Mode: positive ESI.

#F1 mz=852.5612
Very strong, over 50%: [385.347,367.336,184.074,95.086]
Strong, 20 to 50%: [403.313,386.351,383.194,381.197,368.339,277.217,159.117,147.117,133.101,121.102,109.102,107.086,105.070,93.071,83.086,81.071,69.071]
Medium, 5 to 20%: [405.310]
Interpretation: Small ions: 159.117 C12H15+, 147.117 C11H15+, 133.101 C10H13+, 121.102 C9H13+, 109.102 C8H13+, 107.086 C8H11+, 105.070 C8H9+, 95.086 C7H11+, 93.071 C7H9+, 83.086 C6H11+, 81.071 C6H9+, 69.071 C5H9+. No confident formula. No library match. Retention time: 858 s.

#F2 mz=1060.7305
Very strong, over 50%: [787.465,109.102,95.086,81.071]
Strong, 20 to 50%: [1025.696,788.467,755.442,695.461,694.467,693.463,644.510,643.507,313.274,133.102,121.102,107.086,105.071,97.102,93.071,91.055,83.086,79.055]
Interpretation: Neutral losses: H2O + NH3 to 1025.696. Small ions: 133.102 C10H13+, 121.102 C9H13+, 109.102 C8H13+, 107.086 C8H11+, 105.071 C8H9+, 97.102 C7H13+, 95.086 C7H11+, 93.071 C7H9+, 91.055 C7H7+, 83.086 C6H11+, 81.071 C6H9+, 79.055 C6H7+. Commonly read as 91.055 (benzyl or tropylium), though other structures fit. No confident formula. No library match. Retention time: 858 s.

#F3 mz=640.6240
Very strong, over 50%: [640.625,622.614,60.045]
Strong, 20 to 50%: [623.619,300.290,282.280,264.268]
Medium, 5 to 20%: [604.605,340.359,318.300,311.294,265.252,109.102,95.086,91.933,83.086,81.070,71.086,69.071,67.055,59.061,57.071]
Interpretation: Tentatively the lipid Cer 40:0;O3 (C40H81NO4, [M+H]+). (p = 0.62). Retention time: 858 s.
Annotated peaks: 57.071: C4H9+ | 60.045: C2H6NO+ | 67.055: C5H7+ | 69.071: C5H9+ | 71.086: C5H11+ | 81.070: C6H9+ | 83.086: C6H11+ | 95.086: C7H11+ | 109.102: C8H13+ | 264.268: C18H34N+ | 265.252: C18H33O+ | 282.280: C18H36NO+ | 300.290: C18H38NO2+ | 311.294: C20H39O2+ | 318.300: C18H40NO3+ | 340.359: C22H46NO+ | 604.605: C40H78NO2+ loss of 2 H2O | 622.614: C40H80NO3+ loss of H2O | 640.625: C40H82NO4+ (precursor)

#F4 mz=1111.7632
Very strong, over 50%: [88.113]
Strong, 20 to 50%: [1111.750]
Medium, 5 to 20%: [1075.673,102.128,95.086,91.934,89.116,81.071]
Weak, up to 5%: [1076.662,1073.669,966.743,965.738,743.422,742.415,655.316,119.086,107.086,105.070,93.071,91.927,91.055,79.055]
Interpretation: Small ions: 102.128 C6H16N+, 95.086 C7H11+, 88.113 C5H14N+, 81.071 C6H9+. No confident formula. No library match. Retention time: 859 s.

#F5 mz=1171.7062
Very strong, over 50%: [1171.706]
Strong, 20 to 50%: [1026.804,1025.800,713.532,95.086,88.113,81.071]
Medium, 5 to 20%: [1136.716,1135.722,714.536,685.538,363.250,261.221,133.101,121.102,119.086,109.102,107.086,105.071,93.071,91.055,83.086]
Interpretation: Small ions: 133.101 C10H13+, 121.102 C9H13+, 119.086 C9H11+, 109.102 C8H13+, 107.086 C8H11+, 105.071 C8H9+, 95.086 C7H11+, 93.071 C7H9+, 91.055 C7H7+, 88.113 C5H14N+, 83.086 C6H11+, 81.071 C6H9+. Commonly read as 91.055 (benzyl or tropylium), though other structures fit. No confident formula. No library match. Retention time: 859 s.

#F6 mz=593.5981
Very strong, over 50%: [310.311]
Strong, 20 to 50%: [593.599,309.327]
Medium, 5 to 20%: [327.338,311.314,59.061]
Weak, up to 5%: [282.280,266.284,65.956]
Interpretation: [M+H]+ of C38H76N2O2; probably CCCCCCCCCCCCCCCCCC(=O)NCCNC(=O)CCCCCCCCCCCCCCCCC or a near isomer. Likely class: Fatty Acyls. (p = 0.75). Retention time: 860 s.
Annotated peaks: 59.061: C2H7N2+ | 309.327: C20H41N2+ | 310.311: C20H40NO+ | 327.338: C20H43N2O+ | 593.599: C38H77N2O2+ (precursor)
Structure candidates for C38H76N2O2 [M+H]+, most likely first: CCCCCCCCCCCCCCCCCC(=O)NCCNC(=O)CCCCCCCCCCCCCCCCC, p=75% | none of these, p=25%

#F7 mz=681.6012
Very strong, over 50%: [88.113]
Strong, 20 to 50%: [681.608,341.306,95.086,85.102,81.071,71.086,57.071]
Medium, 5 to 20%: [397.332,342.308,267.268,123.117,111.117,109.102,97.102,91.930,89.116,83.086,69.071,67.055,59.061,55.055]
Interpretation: Best ion formula, uncertain: C42H81O6+. This scan alone may not settle the call. (p = 0.69). Retention time: 861 s.
Annotated peaks: 55.055: C4H7+ | 57.071: C4H9+ | 67.055: C5H7+ | 69.071: C5H9+ | 71.086: C5H11+ | 81.071: C6H9+ | 83.086: C6H11+ | 85.102: C6H13+ | 95.086: C7H11+ | 97.102: C7H13+ | 109.102: C8H13+ | 111.117: C8H15+ | 123.117: C9H15+ | 267.268: C18H35O+ | 341.306: C21H41O3+ | 397.332: C24H45O4+ | 681.608: C42H81O6+ (precursor)

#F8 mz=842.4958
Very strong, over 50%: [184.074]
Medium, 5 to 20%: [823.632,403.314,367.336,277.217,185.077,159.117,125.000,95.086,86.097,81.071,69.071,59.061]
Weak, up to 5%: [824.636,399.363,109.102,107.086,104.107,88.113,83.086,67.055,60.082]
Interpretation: Small ions: 95.086 C7H11+, 86.097 C5H12N+, 81.071 C6H9+, 69.071 C5H9+, 59.061 C2H7N2+. No confident formula. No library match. Retention time: 861 s.

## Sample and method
Source: Homo sapiens
Mass spectrometer: Q-Exactive
Preparation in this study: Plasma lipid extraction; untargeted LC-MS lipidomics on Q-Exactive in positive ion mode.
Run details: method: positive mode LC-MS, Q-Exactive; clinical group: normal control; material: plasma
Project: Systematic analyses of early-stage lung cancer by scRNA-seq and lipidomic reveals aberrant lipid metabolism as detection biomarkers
